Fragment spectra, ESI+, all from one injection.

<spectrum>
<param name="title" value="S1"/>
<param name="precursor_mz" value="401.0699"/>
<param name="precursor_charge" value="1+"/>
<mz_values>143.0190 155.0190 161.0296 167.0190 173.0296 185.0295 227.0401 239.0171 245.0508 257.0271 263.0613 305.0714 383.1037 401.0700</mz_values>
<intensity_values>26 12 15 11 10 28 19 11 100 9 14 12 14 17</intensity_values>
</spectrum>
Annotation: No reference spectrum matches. Candidate ion formulas, none certain: C14H18NaO12+ (score 0.18, explains 81%). Mass differences fit C6H10O5 to 239.0171. Eluted at 0.4 min.

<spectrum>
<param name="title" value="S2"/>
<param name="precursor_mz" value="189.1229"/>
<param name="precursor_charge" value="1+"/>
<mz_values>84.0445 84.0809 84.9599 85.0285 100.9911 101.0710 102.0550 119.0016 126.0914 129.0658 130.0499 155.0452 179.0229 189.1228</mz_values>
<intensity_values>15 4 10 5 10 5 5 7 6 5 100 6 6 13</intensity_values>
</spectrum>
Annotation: Ion C8H17N2O3+, likely [M+H]+ of C8H16N2O3; structure open. Confidence 0.78. Eluted at 0.4 min.

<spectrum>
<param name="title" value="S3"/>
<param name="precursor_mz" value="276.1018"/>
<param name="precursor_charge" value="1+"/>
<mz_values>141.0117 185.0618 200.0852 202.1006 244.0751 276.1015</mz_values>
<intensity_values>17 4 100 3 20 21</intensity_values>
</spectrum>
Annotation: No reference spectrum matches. Candidate ion formulas, none certain: C10H18N3O4S+ (score 0.78, explains 87%). The first would be C10H17N3O4S as [M+H]+. Mass differences fit CH4O to 244.0751. Eluted at 0.4 min.

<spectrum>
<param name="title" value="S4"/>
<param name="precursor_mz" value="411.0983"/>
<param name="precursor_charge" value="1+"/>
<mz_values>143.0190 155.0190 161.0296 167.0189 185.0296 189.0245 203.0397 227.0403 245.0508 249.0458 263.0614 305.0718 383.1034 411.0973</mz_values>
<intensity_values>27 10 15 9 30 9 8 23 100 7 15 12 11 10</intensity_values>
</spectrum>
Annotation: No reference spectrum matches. Candidate ion formulas, none certain: C19H20N2NaO5S+ (score 0.11, explains 100%). Mass differences fit CO to 383.1034. Eluted at 0.4 min.

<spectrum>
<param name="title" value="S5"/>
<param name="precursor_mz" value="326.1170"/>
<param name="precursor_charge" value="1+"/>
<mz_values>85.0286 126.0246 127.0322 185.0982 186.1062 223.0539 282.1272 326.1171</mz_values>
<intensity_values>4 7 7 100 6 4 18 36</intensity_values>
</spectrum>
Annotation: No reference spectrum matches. Candidate ion formulas, none certain: C14H20N3O4S+ (score 0.77, explains 93%). The first would be C14H19N3O4S as [M+H]+. Mass differences fit CO2 to 282.1272. Eluted at 0.4 min.

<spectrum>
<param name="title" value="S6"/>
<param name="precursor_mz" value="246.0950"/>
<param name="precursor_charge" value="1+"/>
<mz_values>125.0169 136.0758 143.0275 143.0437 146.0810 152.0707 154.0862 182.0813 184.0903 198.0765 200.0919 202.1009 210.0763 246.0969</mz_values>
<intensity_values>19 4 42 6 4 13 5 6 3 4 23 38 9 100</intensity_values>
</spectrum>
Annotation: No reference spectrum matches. Formula: undetermined. Low-mass fragments fit 146.0810 C6H12NO3+, 136.0758 C8H10NO+. Eluted at 0.4 min.

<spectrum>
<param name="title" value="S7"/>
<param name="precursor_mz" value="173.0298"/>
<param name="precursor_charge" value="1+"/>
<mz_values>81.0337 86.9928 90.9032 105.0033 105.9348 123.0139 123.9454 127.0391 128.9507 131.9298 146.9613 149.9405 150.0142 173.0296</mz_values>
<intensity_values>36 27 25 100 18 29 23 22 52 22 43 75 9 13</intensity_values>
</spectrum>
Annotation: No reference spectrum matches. Formula: undetermined. Eluted at 0.4 min.

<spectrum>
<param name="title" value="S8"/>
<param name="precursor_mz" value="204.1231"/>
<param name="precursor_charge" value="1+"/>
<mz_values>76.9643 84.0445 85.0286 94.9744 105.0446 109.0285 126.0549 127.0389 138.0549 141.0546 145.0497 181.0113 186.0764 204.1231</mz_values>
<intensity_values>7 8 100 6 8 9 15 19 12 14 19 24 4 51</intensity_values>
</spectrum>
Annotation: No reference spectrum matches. Candidate ion formulas, none certain: C9H18NO4+ (score 0.83, explains 62%). The first would be C9H17NO4 as [M+H]+. If C9H18NO4+: fragment formulas: 145.0497 C6H9O4+, 85.0286 C4H5O2+. Mass differences fit C3H9N to 145.0497. Eluted at 0.5 min.

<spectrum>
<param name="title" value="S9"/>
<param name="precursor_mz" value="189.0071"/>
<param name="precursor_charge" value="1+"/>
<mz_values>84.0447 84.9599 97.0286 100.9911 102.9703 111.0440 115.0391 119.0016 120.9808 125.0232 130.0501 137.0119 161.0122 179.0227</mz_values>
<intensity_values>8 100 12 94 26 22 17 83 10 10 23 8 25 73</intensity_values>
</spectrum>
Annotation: Likely calcium adduct ion: CaC5H9O5+. Confidence 0.79. Eluted at 0.5 min.

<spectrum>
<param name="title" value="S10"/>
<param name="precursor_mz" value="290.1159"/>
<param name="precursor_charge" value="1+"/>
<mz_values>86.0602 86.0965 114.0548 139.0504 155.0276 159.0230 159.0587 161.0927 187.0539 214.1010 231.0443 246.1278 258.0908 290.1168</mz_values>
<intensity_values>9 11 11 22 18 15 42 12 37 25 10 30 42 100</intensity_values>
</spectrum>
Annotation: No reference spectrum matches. Formula: undetermined. Mass differences fit CH4O to 258.0908. Low-mass fragments fit 161.0927 C6H13N2O3+, 139.0504 C6H7N2O2+, 86.0965 C5H12N+. Possible markers: 86.0965 (leucine or isoleucine immonium). Eluted at 0.5 min.

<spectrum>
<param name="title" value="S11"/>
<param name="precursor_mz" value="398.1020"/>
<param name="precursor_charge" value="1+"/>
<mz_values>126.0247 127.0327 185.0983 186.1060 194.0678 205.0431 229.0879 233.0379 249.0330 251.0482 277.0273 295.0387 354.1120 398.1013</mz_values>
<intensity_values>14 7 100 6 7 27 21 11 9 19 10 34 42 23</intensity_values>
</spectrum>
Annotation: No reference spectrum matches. Candidate ion formulas, none certain: C16H20N3O7S+ (score 0.82, explains 96%). The first would be C16H19N3O7S as [M+H]+. If C16H20N3O7S+: assigned ions: 354.1120 C15H20N3O5S+, 295.0387 C12H11N2O5S+, 205.0431 C10H9N2OS+. Mass differences fit CO2 to 354.1120. Eluted at 0.5 min.

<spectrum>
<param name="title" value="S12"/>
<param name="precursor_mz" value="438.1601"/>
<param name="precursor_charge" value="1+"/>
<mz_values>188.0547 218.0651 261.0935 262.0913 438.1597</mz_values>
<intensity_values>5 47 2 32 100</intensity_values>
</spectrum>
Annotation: Ion C16H25N5NaO8+, likely [M+Na]+ of C16H25N5O8; structure open. Likely class: Pteridines and derivatives. Another ion of the same compound would help confirm this. Confidence 0.89. Eluted at 0.5 min.

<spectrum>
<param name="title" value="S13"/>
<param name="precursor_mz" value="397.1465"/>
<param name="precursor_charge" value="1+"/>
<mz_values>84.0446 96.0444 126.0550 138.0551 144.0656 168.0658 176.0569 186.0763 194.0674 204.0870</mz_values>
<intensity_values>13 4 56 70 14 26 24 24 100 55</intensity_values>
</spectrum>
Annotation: Assigned ions: 138.0551 C7H8NO2+, 126.0550 C6H8NO2+. Ion formula probably C14H25N2O11+. Confidence 0.60. Eluted at 0.6 min.
Candidates for C14H21NO11 [M+NH4]+, with the chance of each: 30% CC(=O)NC1C(O)OC(CO)C(O)C1OC1OC(C(=O)O)=CC(O)C1O; 70% something else

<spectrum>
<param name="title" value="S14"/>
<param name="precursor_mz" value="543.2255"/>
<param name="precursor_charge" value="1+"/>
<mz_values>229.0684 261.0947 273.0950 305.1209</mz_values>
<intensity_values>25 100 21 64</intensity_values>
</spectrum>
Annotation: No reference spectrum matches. Candidate ion formulas, none certain: C20H40NaO15+ (score 0.15, explains 91%). Eluted at 0.6 min.

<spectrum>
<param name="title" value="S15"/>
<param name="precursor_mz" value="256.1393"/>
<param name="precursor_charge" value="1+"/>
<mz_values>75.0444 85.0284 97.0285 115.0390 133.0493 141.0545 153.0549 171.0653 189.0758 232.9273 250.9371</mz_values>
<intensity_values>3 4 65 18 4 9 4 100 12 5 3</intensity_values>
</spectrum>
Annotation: Main product ions: 171.0653 C8H11O4+, 115.0390 C5H7O3+, 97.0285 C5H5O2+. Ion C9H22NO7+, likely [M+NH4]+ of C9H18O7; structure open. Confidence 0.86. Eluted at 0.6 min.

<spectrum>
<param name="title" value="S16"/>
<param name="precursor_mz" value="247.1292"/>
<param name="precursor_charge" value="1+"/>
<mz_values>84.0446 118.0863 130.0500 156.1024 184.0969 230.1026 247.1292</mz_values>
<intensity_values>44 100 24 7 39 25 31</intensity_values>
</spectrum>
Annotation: Likely gamma-glutamylvaline, CC(C)C(NC(=O)CCC(N)C(=O)O)C(=O)O (C10H18N2O5, [M+H]+). Likely class: Carboxylic acids and derivatives. Confidence 0.72. Eluted at 0.6 min.
Candidates for C10H18N2O5 [M+H]+, with the chance of each: 72% gamma-glutamylvaline, CC(C)C(NC(=O)CCC(N)C(=O)O)C(=O)O; 8% 2-amino-5-[[(1S)-1-carboxybutyl]amino]-5-oxopentanoic acid, CCCC(NC(=O)CCC(N)C(=O)O)C(=O)O; 20% something else

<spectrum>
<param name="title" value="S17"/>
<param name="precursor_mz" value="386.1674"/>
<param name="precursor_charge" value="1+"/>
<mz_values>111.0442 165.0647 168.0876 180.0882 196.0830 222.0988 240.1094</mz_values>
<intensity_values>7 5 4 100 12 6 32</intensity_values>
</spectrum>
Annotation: Assigned ions: 240.1094 C9H14N5O3+, 222.0988 C9H12N5O2+, 196.0830 C7H10N5O2+, 180.0882 C7H10N5O+, 111.0442 C6H7O2+. Ion formula probably C15H24N5O7+. Confidence 0.57. Eluted at 0.6 min.

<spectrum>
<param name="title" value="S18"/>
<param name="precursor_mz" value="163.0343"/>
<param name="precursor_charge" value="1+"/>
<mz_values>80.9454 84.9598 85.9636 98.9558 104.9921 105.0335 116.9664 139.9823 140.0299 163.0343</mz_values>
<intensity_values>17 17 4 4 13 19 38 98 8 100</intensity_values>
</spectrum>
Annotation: Likely inorganic or metal-containing ion. Confidence 0.80. Eluted at 0.8 min.

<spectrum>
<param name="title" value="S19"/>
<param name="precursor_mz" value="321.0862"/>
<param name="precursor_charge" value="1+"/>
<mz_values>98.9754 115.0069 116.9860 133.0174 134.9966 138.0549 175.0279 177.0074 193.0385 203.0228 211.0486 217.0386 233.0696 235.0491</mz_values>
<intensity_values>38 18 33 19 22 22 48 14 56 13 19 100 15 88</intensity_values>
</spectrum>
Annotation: Likely calcium adduct ion: CaC11H21O8+. Confidence 0.82. Eluted at 0.8 min.

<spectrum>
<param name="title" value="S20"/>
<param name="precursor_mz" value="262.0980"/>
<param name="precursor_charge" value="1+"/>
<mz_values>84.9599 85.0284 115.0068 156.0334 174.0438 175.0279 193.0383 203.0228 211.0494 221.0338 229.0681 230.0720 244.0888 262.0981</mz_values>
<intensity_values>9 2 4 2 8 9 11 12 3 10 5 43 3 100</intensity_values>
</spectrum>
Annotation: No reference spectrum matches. Formula: undetermined. Mass differences fit CH4O to 230.0720. Eluted at 0.8 min.

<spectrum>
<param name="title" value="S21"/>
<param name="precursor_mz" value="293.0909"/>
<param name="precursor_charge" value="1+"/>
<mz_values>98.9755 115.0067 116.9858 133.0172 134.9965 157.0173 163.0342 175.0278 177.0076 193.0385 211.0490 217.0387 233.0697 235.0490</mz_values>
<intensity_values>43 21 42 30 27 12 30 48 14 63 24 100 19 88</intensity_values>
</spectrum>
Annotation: Likely calcium adduct ion: CaC10H21O7+. Confidence 0.72. Eluted at 0.8 min.

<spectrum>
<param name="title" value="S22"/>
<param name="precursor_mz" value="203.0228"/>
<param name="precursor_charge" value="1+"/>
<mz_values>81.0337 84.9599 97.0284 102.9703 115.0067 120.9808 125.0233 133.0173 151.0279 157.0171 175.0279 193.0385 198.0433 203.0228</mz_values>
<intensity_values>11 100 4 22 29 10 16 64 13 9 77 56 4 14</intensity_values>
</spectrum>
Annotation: Likely calcium adduct ion: CaC6H11O5+. Confidence 0.93. Eluted at 0.9 min.

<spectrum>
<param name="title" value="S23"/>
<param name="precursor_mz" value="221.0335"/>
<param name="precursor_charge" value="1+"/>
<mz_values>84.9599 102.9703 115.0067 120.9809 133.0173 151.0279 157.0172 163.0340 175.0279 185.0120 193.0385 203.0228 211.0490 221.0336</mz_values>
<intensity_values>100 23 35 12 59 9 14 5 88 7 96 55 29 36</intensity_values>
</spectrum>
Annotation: Likely calcium adduct ion: CaC6H13O6+. Confidence 0.86. Eluted at 0.9 min.

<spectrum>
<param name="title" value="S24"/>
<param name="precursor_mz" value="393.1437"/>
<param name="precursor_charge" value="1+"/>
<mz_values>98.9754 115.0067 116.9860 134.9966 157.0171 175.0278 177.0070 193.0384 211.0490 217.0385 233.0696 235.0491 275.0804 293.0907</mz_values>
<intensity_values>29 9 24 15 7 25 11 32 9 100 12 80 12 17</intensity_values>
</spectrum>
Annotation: Likely calcium adduct ion: CaC15H29O9+. Confidence 0.76. Eluted at 1.0 min.

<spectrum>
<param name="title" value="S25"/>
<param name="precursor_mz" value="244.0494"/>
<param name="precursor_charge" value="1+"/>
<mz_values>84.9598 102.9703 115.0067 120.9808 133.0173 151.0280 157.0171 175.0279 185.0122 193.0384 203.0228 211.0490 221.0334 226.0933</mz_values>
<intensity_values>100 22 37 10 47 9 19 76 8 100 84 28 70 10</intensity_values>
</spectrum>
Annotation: Likely calcium adduct ion: CaC8H14NO5+. Confidence 0.81. Eluted at 1.0 min.

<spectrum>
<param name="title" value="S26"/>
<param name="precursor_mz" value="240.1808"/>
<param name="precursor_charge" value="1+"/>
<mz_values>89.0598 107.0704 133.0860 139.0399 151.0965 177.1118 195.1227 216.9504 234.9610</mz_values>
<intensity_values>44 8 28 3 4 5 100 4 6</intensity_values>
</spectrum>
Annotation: Assigned ions: 195.1227 C8H19O5+, 177.1118 C8H17O4+, 151.0965 C6H15O4+, 107.0704 C4H11O3+, 89.0598 C4H9O2+. Likely 3,6,9,12-Tetraoxatetradecan-1-ol, CCOCCOCCOCCOCCO (C10H22O5, [M+NH4]+). Likely class: Organooxygen compounds. Confidence 0.73. Eluted at 1.3 min.
Candidates for C10H22O5 [M+NH4]+, with the chance of each: 73% 3,6,9,12-Tetraoxatetradecan-1-ol, CCOCCOCCOCCOCCO; 27% something else

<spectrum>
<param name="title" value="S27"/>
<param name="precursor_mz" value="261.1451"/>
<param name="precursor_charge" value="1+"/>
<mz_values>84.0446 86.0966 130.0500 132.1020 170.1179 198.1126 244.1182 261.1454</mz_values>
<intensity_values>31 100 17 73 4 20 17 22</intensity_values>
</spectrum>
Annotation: Fragment formulas: 198.1126 C10H16NO3+, 132.1020 C6H14NO2+, 86.0966 C5H12N+, 84.0446 C4H6NO+. [M+H]+ of C11H20N2O5; a weak lead is 2-[[(4S)-4-amino-4-carboxybutanoyl]amino]hexanoic acid, CCCCC(NC(=O)CCC(N)C(=O)O)C(=O)O or something close to it. Likely class: Carboxylic acids and derivatives. Confidence 0.51. Eluted at 2.1 min.
Candidates for C11H20N2O5 [M+H]+, with the chance of each: 30% gamma-Glutamylleucine, CC(C)CC(NC(=O)CCC(N)C(=O)O)C(=O)O; 15% gamma-Glu-Ile, CCC(C)C(NC(=O)CCC(N)C(=O)O)C(=O)O; 8% 2-[[(4S)-4-amino-4-carboxybutanoyl]amino]hexanoic acid, CCCCC(NC(=O)CCC(N)C(=O)O)C(=O)O; 47% something else

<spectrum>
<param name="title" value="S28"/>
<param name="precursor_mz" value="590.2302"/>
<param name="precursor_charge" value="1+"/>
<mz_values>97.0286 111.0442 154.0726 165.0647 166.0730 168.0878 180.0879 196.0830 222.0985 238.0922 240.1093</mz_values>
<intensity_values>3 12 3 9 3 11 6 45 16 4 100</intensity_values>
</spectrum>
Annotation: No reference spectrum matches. Formula: undetermined. Low-mass fragments fit 111.0442 C6H7O2+. Eluted at 2.4 min.

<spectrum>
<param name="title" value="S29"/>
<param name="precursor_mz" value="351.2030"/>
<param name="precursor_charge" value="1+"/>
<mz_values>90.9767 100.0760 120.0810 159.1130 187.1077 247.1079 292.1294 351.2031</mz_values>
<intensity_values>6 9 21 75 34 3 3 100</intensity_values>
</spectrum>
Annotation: Ion formula probably C17H27N4O4+. Confidence 0.67. Eluted at 2.4 min.
Candidates for C17H26N4O4 [M+H]+, with the chance of each: 10% CC(C)C(NC(=O)C(N)CO)C(=O)NC(Cc1ccccc1)C(N)=O (in silico); 3% CC(O)C(NC(=O)C(C)(C)N)C(=O)NC(Cc1ccccc1)C(N)=O (in silico); 87% something else

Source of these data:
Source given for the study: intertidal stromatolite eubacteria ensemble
Instrument: Q Exactive
Study design: Stromatolite samples from an intertidal pool were profiled by LC-MS/MS for natural products. Four subsamples (flags) were extracted, and one bulk extract was separated into C18 flash chromatography fractions.
Preparation in this study: Stromatolite extracts and Combiflash C18 fractions analysed by LC-MS/MS on a Q Exactive.
Run details: material: stromatolite; flag: 7; setting: intertidal pool
Data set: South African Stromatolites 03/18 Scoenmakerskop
